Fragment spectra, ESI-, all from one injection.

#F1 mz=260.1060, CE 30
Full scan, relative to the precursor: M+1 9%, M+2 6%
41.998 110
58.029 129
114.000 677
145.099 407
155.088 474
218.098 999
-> Neutral losses: C2H2O to 218.098. Formula candidates: C10H18N3O3S-, score 0.88. The first would be C10H19N3O3S as [M-H]-. Under C10H18N3O3S-: main product ions: 218.098 C8H16N3O2S-, 155.088 C9H15S-, 145.099 C6H13N2O2-, 114.000 C4H4NOS-, 58.029 C2H4NO-, 41.998 CNO-. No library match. Observed at 5.1 min.

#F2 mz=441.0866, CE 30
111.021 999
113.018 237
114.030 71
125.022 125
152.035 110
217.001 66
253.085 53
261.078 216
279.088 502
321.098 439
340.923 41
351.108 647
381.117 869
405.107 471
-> Formula candidates: C20H17N4O6S-, score 0.09. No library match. The spectrum may be mixed. Observed at 5.1 min.

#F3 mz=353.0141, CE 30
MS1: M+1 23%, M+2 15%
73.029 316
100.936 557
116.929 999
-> The ion is C10H13N2O8S2-. A better scan would help confirm this. Much of the strong signal is not assigned to this ion. Observed at 5.2 min.

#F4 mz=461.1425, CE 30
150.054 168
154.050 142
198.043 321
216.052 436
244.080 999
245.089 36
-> Formula candidates: C18H25N2O12-, score 0.11. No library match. Observed at 5.3 min.

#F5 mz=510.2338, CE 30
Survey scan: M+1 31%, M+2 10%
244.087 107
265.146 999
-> Formula candidates: C25H36NO10-, score 0.31. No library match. Observed at 5.3 min.

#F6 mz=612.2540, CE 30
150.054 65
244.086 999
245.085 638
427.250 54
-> Formula candidates: C25H42NO16-, score 0.09. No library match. Observed at 5.3 min.

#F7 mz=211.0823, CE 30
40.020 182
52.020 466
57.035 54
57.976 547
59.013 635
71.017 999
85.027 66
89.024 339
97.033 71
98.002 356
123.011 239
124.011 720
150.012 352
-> Likely formula C7H16O7 ([M-H]-, ion C7H15O7-). Much of the strong signal is not assigned to this ion. Observed at 5.3 min.

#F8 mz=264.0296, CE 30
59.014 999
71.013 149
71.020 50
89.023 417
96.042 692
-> Small ions: 89.023 C3H5O3-, 71.013 C3H3O2-, 59.014 C2H3O2-. No confident formula. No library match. Observed at 5.3 min.

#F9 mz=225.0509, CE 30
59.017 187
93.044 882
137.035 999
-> Likely formula C9H10N2O5 ([M-H]-, ion C9H9N2O5-). Confidence 0.87. Observed at 5.3 min.
Fragment ions: 93.044 C5H5N2- | 137.035 C6H5N2O2- loss of C3H4O3

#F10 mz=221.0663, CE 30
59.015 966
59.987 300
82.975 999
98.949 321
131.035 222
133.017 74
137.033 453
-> Tentative composition C8H13O7-. Another ion of the same compound would help confirm this. Much of the strong signal is not assigned to this ion. The spectrum may be mixed. Observed at 5.4 min.

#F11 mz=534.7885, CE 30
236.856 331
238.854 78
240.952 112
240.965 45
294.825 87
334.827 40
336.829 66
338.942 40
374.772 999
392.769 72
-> Likely inorganic or metal-containing ion. Confidence 0.80. Observed at 5.4 min.

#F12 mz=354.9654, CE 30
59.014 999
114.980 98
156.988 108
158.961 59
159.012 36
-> Small ions: 59.014 C2H3O2-. Formula candidates: C14H8ClO7S-, score 0.15. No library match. The spectrum may be mixed. Observed at 5.5 min.

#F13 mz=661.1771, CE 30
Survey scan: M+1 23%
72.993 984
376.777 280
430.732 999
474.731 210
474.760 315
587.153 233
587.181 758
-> Neutral losses: C2H2O3 to 587.181. Small ions: 72.993 C2HO3-. No confident formula. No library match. Observed at 5.5 min.

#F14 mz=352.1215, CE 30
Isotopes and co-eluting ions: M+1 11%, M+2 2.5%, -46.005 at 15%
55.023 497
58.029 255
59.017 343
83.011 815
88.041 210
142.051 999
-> Small ions: 88.041 C3H6NO2-, 58.029 C2H4NO-. No confident formula. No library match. Observed at 5.6 min.

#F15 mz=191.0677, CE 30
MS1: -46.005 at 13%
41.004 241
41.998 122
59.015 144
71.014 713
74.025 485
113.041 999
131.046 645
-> Neutral losses: C2H4O2 to 131.046. Small ions: 74.025 C2H4NO2-, 71.014 C3H3O2-, 59.015 C2H3O2-, 41.004 C2HO-. No confident formula. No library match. Observed at 5.6 min.

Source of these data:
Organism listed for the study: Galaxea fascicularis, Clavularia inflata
Acquired on: ABI Sciex 6600 TripleTOF
This injection: material: whole coral holobiont; method: HILIC, negative mode; time: 72 h; treatment: heat stress (33 °C); chromatography: HILIC; ACQUITY UPLC BEH Amide (100 x 2.1mm,1.7um)
Study: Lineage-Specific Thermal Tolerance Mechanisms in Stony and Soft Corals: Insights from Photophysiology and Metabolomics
